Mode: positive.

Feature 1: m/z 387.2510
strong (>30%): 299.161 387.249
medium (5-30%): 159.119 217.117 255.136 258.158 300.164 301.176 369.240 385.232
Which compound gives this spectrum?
Ion formula probably C24H35O4+. This spectrum alone may not be enough to confirm it. Observed at 465 s.

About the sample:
Organism or sample type: Cyanobacteria
MS platform: maXis
Study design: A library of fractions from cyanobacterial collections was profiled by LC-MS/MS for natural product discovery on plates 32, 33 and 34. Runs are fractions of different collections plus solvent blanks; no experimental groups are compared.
Dataset: Cyanobacteria Plate 32 33 34
Keywords: cyanobacterial extracts
